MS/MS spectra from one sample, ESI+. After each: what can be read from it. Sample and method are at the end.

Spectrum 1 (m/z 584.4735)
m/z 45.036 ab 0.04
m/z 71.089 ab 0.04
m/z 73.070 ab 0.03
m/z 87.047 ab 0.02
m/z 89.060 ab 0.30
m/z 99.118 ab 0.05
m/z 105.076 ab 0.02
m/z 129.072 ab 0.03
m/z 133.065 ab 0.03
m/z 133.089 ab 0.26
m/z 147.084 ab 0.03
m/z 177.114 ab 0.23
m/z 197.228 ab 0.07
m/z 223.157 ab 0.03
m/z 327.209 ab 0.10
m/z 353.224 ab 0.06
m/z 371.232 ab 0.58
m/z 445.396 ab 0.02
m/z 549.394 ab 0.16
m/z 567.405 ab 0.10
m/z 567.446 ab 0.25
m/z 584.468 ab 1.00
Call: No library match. No formula scored well. Neutral losses: NH3 to 567.446. Fragments with one fitting formula: 99.118 C7H15+, 89.060 C4H9O2+. tR 515 s.

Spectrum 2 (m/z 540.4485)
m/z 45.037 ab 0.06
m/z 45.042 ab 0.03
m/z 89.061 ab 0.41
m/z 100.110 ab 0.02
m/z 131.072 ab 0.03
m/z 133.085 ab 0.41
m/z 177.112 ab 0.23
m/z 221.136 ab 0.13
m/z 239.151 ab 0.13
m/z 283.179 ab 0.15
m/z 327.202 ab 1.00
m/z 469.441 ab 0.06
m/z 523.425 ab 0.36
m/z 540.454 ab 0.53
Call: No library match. No formula scored well. Neutral losses: NH3 to 523.425. Fragments with one fitting formula: 89.061 C4H9O2+. tR 515 s.

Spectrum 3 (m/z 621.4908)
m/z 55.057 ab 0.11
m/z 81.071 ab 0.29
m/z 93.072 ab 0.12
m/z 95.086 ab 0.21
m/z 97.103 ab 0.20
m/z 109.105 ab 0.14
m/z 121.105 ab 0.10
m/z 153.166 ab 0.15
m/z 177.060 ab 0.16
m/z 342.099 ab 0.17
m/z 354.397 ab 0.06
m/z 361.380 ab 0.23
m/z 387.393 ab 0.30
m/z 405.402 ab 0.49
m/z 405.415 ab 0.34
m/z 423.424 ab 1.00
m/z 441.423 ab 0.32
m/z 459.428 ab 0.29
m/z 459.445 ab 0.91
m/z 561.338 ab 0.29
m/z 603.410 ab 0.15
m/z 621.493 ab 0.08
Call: Ion formula probably C34H69O9+. A better scan would help confirm this. tR 516 s.

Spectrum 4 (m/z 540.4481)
m/z 45.037 ab 0.13
m/z 80.052 ab 0.03
m/z 85.102 ab 0.04
m/z 87.044 ab 0.04
m/z 89.061 ab 0.75
m/z 100.119 ab 0.04
m/z 133.087 ab 0.91
m/z 177.113 ab 0.29
m/z 197.239 ab 0.11
m/z 203.090 ab 0.08 ann C9H15O5+
m/z 221.141 ab 0.09
m/z 239.147 ab 0.21
m/z 327.201 ab 1.00 ann C14H31O8+
m/z 505.476 ab 0.13
m/z 523.418 ab 0.61 ann C28H59O8+
m/z 523.448 ab 0.46
Call: [M+NH4]+ of C28H58O8; a weak lead is CCCCCCCCCCCCCCOCCOCCOCCOCCOCCOCCOCCO or something close to it. Class: Organooxygen compounds. tR 518 s.
Possible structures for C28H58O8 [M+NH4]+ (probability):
CCCCCCCCCCCCCCOCCOCCOCCOCCOCCOCCOCCO 57%
other 43%

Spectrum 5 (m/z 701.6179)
m/z 355.286 ab 0.03
m/z 355.307 ab 0.04
m/z 367.305 ab 0.03
m/z 384.328 ab 0.46 ann C26H42NO+
m/z 401.354 ab 0.35 ann C26H45N2O+
m/z 663.463 ab 0.02
m/z 665.599 ab 1.00 ann C44H77N2O2+
m/z 666.618 ab 0.04
m/z 683.610 ab 0.14 ann C44H79N2O3+
m/z 701.620 ab 0.27 ann C44H81N2O4+ precursor
Call: [M+H]+ of C44H80N2O4; a weak lead is CCCCCCC(O)CCCCCCCCCCC(=O)NCc1cccc(CNC(=O)CCCCCCCCCCC(O)CCCCCC)c1 or something close to it. Class: Fatty Acyls. tR 518 s.
Possible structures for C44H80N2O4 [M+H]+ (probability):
CCCCCCC(O)CCCCCCCCCCC(=O)NCc1cccc(CNC(=O)CCCCCCCCCCC(O)CCCCCC)c1 55%
CCCCCCC(O)CCCCCCCCCCC(=O)NCc1ccc(CNC(=O)CCCCCCCCCCC(O)CCCCCC)cc1 5%
other 40%

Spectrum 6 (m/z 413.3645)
m/z 55.056 ab 0.06
m/z 57.073 ab 0.03
m/z 69.071 ab 0.10 ann C5H9+
m/z 71.087 ab 0.05 ann C5H11+
m/z 81.071 ab 0.06 ann C6H9+
m/z 83.087 ab 0.10
m/z 85.103 ab 0.04 ann C6H13+
m/z 95.086 ab 0.07 ann C7H11+
m/z 97.102 ab 0.07 ann C7H13+
m/z 109.103 ab 0.05
m/z 111.118 ab 0.03 ann C8H15+
m/z 115.078 ab 0.04
m/z 121.103 ab 0.06 ann C9H13+
m/z 123.115 ab 0.04
m/z 135.119 ab 0.04 ann C10H15+
m/z 139.114 ab 0.05
m/z 149.134 ab 0.06 ann C11H17+
m/z 191.182 ab 0.03
m/z 195.180 ab 0.06
m/z 321.319 ab 0.15 ann C22H41O+
m/z 395.348 ab 0.06
m/z 413.365 ab 1.00 ann C25H49O4+ precursor
Call: Ion formula C25H49O4+; adduct and structure open. tR 519 s.

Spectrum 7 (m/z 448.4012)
m/z 57.073 ab 0.03
m/z 69.072 ab 0.04
m/z 71.088 ab 0.03
m/z 81.071 ab 0.04 ann C6H9+
m/z 83.087 ab 0.05 ann C6H11+
m/z 85.102 ab 0.04
m/z 95.087 ab 0.04 ann C7H11+
m/z 97.103 ab 0.04 ann C7H13+
m/z 109.102 ab 0.03
m/z 111.117 ab 0.03
m/z 121.102 ab 0.04
m/z 125.096 ab 0.03
m/z 135.118 ab 0.05 ann C10H15+
m/z 149.133 ab 0.05 ann C11H17+
m/z 153.129 ab 0.03
m/z 163.151 ab 0.04
m/z 177.166 ab 0.03
m/z 303.308 ab 0.09 ann C22H39+
m/z 321.318 ab 0.17 ann C22H41O+
m/z 339.328 ab 0.05 ann C22H43O2+
m/z 395.352 ab 0.12 ann C25H47O3+
m/z 413.364 ab 1.00 ann C25H49O4+
Call: A weak lead: MG 22:0;O, C25H50O5, [M+NH4]+. tR 519 s.

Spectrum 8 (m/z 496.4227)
m/z 45.037 ab 0.08
m/z 87.046 ab 0.03
m/z 89.061 ab 0.41
m/z 95.087 ab 0.03
m/z 104.109 ab 0.27
m/z 133.086 ab 0.41
m/z 177.112 ab 0.19
m/z 221.146 ab 0.11
m/z 283.179 ab 1.00
m/z 337.279 ab 0.05
m/z 479.400 ab 0.22 ann C26H55O7+
m/z 479.419 ab 0.05
m/z 496.422 ab 0.40 ann C26H58NO7+ precursor
Call: Ion formula C26H58NO7+; adduct and structure open. tR 520 s.

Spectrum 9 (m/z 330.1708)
m/z 77.039 ab 0.13 ann C6H5+
m/z 79.054 ab 0.15 ann C6H7+
m/z 91.053 ab 0.33 ann C7H7+
m/z 97.102 ab 0.14 ann C7H13+
m/z 103.052 ab 0.13
m/z 105.068 ab 1.00
m/z 107.049 ab 0.72 ann C7H7O+
m/z 115.054 ab 0.15 ann C9H7+
m/z 119.087 ab 0.16 ann C9H11+
m/z 121.063 ab 0.42
m/z 131.051 ab 0.12
m/z 131.081 ab 0.19
m/z 133.062 ab 0.78
m/z 145.066 ab 0.25 ann C10H9O+
m/z 147.079 ab 0.16 ann C10H11O+
m/z 155.105 ab 0.31
m/z 159.077 ab 0.31
m/z 163.074 ab 0.84 ann C10H11O2+
m/z 171.081 ab 0.18 ann C12H11O+
m/z 177.089 ab 0.14
m/z 189.090 ab 0.28 ann C12H13O2+
m/z 330.170 ab 0.25 ann C19H24NO4+ precursor
Call: Ion formula C19H24NO4+; adduct and structure open. Class: Benzene and substituted derivatives. tR 521 s.

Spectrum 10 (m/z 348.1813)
m/z 91.057 ab 0.10
m/z 103.057 ab 0.15
m/z 105.070 ab 0.83 ann C8H9+
m/z 107.051 ab 0.55
m/z 117.074 ab 0.02
m/z 121.064 ab 0.12 ann C8H9O+
m/z 133.064 ab 1.00 ann C9H9O+
m/z 145.060 ab 0.05
m/z 145.065 ab 0.12 ann C10H9O+
m/z 147.078 ab 0.15
m/z 159.082 ab 0.03
m/z 163.076 ab 0.58 ann C10H11O2+
m/z 181.080 ab 0.09
m/z 181.086 ab 0.11 ann C10H13O3+
m/z 189.096 ab 0.12
Call: C19H26NO5+; most likely C19H22O5 as [M+NH4]+. No structure assigned. tR 521 s.
Possible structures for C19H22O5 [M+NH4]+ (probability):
OCC(O)COc1ccc(Cc2ccc(OCC3CO3)cc2)cc1 18%
OCC(O)COc1ccccc1Cc1ccccc1OCC1CO1 6%
OCC(O)COc1ccccc1Cc1ccc(OCC2CO2)cc1 5%
other 71%

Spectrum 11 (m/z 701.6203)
m/z 355.306 ab 0.05
m/z 367.295 ab 0.02
m/z 384.327 ab 0.46 ann C26H42NO+
m/z 401.351 ab 0.36
m/z 410.306 ab 0.04
m/z 428.326 ab 0.02
m/z 647.581 ab 0.02
m/z 665.596 ab 1.00 ann C44H77N2O2+
m/z 666.589 ab 0.06 ann C44H76NO3+
m/z 683.605 ab 0.17 ann C44H79N2O3+
m/z 683.645 ab 0.03
m/z 701.618 ab 0.32 ann C44H81N2O4+ precursor
Call: [M+H]+ of C44H80N2O4; a weak lead is CCCCCCC(O)CCCCCCCCCCC(=O)NCc1cccc(CNC(=O)CCCCCCCCCCC(O)CCCCCC)c1 or something close to it. Class: Fatty Acyls. tR 521 s.
Possible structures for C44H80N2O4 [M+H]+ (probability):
CCCCCCC(O)CCCCCCCCCCC(=O)NCc1cccc(CNC(=O)CCCCCCCCCCC(O)CCCCCC)c1 55%
CCCCCCC(O)CCCCCCCCCCC(=O)NCc1ccc(CNC(=O)CCCCCCCCCCC(O)CCCCCC)cc1 5%
other 40%

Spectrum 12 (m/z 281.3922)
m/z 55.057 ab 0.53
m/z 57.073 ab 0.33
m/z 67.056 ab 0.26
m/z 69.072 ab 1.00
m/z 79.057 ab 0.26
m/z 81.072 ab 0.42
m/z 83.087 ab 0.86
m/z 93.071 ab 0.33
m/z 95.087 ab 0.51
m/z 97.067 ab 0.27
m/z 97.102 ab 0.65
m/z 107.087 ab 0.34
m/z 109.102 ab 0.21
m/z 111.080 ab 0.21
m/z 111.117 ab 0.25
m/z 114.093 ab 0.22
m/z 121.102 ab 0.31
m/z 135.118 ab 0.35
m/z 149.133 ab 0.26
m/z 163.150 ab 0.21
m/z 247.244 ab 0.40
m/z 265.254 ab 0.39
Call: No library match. No formula scored well. Fragments with one fitting formula: 67.056 C5H7+. tR 526 s.

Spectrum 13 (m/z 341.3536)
m/z 55.057 ab 0.04
m/z 60.083 ab 0.65
m/z 69.074 ab 0.09
m/z 77.042 ab 0.10
m/z 81.068 ab 0.08
m/z 82.074 ab 0.05
m/z 83.086 ab 0.10 ann C6H11+
m/z 91.061 ab 0.11
m/z 93.074 ab 0.03
m/z 95.087 ab 0.11 ann C7H11+
m/z 107.088 ab 0.06
m/z 111.081 ab 0.18 ann C7H11O+
m/z 111.117 ab 0.08 ann C8H15+
m/z 121.103 ab 0.13 ann C9H13+
m/z 123.117 ab 0.05 ann C9H15+
m/z 135.115 ab 0.13
m/z 247.228 ab 0.09
m/z 247.250 ab 0.18
m/z 265.253 ab 0.28
m/z 282.281 ab 1.00 ann C18H36NO+
m/z 282.292 ab 0.14
m/z 283.287 ab 0.43
Call: C21H45N2O+; most likely C21H45N2O as [M]+. No structure assigned. A better scan would help confirm this. tR 527 s.

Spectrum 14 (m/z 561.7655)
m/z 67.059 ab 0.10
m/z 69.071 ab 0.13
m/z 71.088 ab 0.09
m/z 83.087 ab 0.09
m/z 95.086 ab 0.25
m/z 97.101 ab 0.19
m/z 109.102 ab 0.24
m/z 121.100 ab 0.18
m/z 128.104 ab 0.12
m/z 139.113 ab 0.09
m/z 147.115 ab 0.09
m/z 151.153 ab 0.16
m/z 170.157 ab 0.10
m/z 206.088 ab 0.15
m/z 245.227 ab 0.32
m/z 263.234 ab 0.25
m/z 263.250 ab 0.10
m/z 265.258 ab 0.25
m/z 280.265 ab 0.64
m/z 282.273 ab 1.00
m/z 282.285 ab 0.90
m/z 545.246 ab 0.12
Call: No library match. No formula scored well. Fragments with one fitting formula: 109.102 C8H13+, 97.101 C7H13+, 95.086 C7H11+, 83.087 C6H11+, 69.071 C5H9+. tR 527 s.

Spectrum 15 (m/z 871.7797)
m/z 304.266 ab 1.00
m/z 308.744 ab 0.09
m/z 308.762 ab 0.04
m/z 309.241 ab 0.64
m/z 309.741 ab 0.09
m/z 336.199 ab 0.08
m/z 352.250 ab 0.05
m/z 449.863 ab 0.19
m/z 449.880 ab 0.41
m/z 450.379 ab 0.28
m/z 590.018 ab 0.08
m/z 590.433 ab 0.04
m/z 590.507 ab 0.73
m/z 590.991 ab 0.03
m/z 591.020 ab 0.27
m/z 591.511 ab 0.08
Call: Ion formula probably C56H103O6+. A better scan would help confirm this. Some main peaks are unassigned, so the spectrum may be mixed. tR 529 s.

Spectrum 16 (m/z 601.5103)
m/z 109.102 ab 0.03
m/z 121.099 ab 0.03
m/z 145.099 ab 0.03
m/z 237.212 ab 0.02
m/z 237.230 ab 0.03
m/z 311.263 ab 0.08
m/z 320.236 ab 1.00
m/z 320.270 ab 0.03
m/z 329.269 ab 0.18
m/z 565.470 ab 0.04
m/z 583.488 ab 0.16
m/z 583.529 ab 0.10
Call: Ion formula probably C36H70KN2O2+. Another ion of the same compound would help confirm this. tR 530 s.

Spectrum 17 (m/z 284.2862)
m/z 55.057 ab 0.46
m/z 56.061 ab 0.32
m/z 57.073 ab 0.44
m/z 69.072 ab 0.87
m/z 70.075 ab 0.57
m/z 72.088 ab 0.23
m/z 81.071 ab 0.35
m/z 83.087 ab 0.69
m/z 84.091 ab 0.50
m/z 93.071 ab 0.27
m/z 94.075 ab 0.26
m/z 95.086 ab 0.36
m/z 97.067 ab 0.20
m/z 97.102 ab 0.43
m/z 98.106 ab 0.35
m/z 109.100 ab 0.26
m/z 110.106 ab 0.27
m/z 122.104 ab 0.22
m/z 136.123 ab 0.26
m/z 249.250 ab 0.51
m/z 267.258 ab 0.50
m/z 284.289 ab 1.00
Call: Ion formula probably C18H36NO+. The selected precursor is its M+2 isotope peak. tR 531 s.

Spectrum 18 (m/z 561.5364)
m/z 67.058 ab 0.07
m/z 81.071 ab 0.11 ann C6H9+
m/z 83.087 ab 0.06 ann C6H11+
m/z 95.086 ab 0.09 ann C7H11+
m/z 107.088 ab 0.13
m/z 114.093 ab 0.10
m/z 125.094 ab 0.07 ann C6H14NaO+
m/z 135.115 ab 0.07
m/z 137.095 ab 0.14
m/z 149.133 ab 0.17 ann C11H17+
m/z 151.148 ab 0.08 ann C11H19+
m/z 163.146 ab 0.17
m/z 175.151 ab 0.08
m/z 205.086 ab 0.09
m/z 245.231 ab 0.24
m/z 247.239 ab 0.12
m/z 263.240 ab 0.42 ann C18H31O+
m/z 265.254 ab 0.18 ann C18H33O+
m/z 279.155 ab 0.06
m/z 280.183 ab 0.06
m/z 280.263 ab 0.51
m/z 282.280 ab 1.00 ann C18H36NO+
Call: Ion formula probably C34H70N2NaO2+. Another ion of the same compound would help confirm this. tR 532 s.

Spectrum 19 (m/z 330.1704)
m/z 77.039 ab 0.10 ann C6H5+
m/z 79.054 ab 0.19 ann C6H7+
m/z 91.054 ab 0.50 ann C7H7+
m/z 105.070 ab 0.71 ann C8H9+
m/z 107.050 ab 0.34 ann C7H7O+
m/z 115.053 ab 0.16
m/z 119.053 ab 0.05
m/z 121.062 ab 0.26
m/z 131.049 ab 0.25 ann C9H7O+
m/z 133.064 ab 1.00 ann C9H9O+
m/z 135.080 ab 0.23 ann C9H11O+
m/z 147.073 ab 0.05
m/z 163.076 ab 0.52 ann C10H11O2+
Call: [M+NH4]+ of C19H20O4; probably c1cc(OCC2CO2)ccc1Cc1ccc(OCC2CO2)cc1 or a near isomer. tR 533 s.
Possible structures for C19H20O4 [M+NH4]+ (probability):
c1cc(OCC2CO2)ccc1Cc1ccc(OCC2CO2)cc1 40%
c1ccc(OCC2CO2)c(Cc2ccccc2OCC2CO2)c1 4%
other 56%

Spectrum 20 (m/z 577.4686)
m/z 69.071 ab 0.09 ann C5H9+
m/z 71.087 ab 0.03
m/z 81.070 ab 0.10 ann C6H9+
m/z 83.087 ab 0.13 ann C6H11+
m/z 95.085 ab 0.14 ann C7H11+
m/z 97.101 ab 0.23 ann C7H13+
m/z 109.101 ab 0.11 ann C8H13+
m/z 111.117 ab 0.14 ann C8H15+
m/z 123.117 ab 0.09 ann C9H15+
m/z 125.132 ab 0.09 ann C9H17+
m/z 137.133 ab 0.04
m/z 139.149 ab 0.04 ann C10H19+
m/z 151.148 ab 0.05 ann C11H19+
m/z 153.167 ab 0.04
m/z 165.164 ab 0.03
m/z 181.192 ab 0.04
m/z 277.286 ab 0.03
m/z 296.294 ab 0.22
m/z 361.382 ab 0.25
m/z 379.392 ab 1.00 ann C26H51O+
m/z 397.404 ab 0.11 ann C26H53O2+
m/z 415.413 ab 0.23 ann C26H55O3+
Call: [M+H]+ of C32H64O8; probably CC(O)CCCCCCCCCCCCCCCCCCCCCC(O)CCOC1OC(CO)C(O)C(O)C1O or a near isomer. Class: Fatty Acyls. tR 533 s.
Possible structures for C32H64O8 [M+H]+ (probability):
CC(O)CCCCCCCCCCCCCCCCCCCCCC(O)CCOC1OC(CO)C(O)C(O)C1O 42%
other 58%

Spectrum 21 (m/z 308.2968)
m/z 41.039 ab 0.29 ann C3H5+
m/z 67.055 ab 0.42 ann C5H7+
m/z 69.072 ab 0.59 ann C5H9+
m/z 72.047 ab 0.21
m/z 79.055 ab 0.30 ann C6H7+
m/z 81.068 ab 0.72
m/z 83.085 ab 0.47 ann C6H11+
m/z 91.057 ab 0.45
m/z 93.075 ab 0.52
m/z 95.086 ab 1.00 ann C7H11+
m/z 97.102 ab 0.42 ann C7H13+
m/z 105.068 ab 0.21
m/z 107.086 ab 0.23 ann C8H11+
m/z 109.102 ab 0.28 ann C8H13+
m/z 114.092 ab 0.29 ann C6H12NO+
m/z 121.102 ab 0.27 ann C9H13+
m/z 123.117 ab 0.57 ann C9H15+
m/z 133.102 ab 0.21 ann C10H13+
m/z 135.118 ab 0.23 ann C10H15+
m/z 273.265 ab 0.22
m/z 291.259 ab 0.23
m/z 291.274 ab 0.65
Call: C20H38NO+; most likely C20H37NO as [M+H]+. No structure assigned. tR 534 s.

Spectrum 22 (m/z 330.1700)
m/z 77.041 ab 0.19
m/z 91.054 ab 0.37 ann C7H7+
m/z 93.068 ab 0.06
m/z 103.052 ab 0.06
m/z 103.057 ab 0.10
m/z 105.069 ab 0.61 ann C8H9+
m/z 107.050 ab 1.00 ann C7H7O+
m/z 115.055 ab 0.34 ann C9H7+
m/z 117.069 ab 0.07 ann C9H9+
m/z 121.027 ab 0.10
m/z 121.066 ab 0.29 ann C8H9O+
m/z 131.048 ab 0.29 ann C9H7O+
m/z 131.085 ab 0.11 ann C10H11+
m/z 133.064 ab 0.77 ann C9H9O+
m/z 135.087 ab 0.15
m/z 145.061 ab 0.11
m/z 147.078 ab 0.30
m/z 156.000 ab 0.16
m/z 159.080 ab 0.24 ann C11H11O+
m/z 163.071 ab 0.92
m/z 171.078 ab 0.10
m/z 189.092 ab 0.52 ann C12H13O2+
Call: [M+NH4]+ of C19H20O4; a weak lead is c1cc(OCC2CO2)ccc1Cc1ccc(OCC2CO2)cc1 or something close to it. Class: Benzene and substituted derivatives. tR 537 s.
Possible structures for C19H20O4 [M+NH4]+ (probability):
c1cc(OCC2CO2)ccc1Cc1ccc(OCC2CO2)cc1 30%
c1ccc(OCC2CO2)c(Cc2ccccc2OCC2CO2)c1 12%
c1ccc(OCC2CO2)c(Cc2ccc(OCC3CO3)cc2)c1 7%
other 51%

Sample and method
Source given for the study: unidentified soil organisms
Mass spectrometer: TripleTOF 5600
Method: positive mode, TripleTOF 5600
Material: soil
Title: Nitrogen deposition soil samples
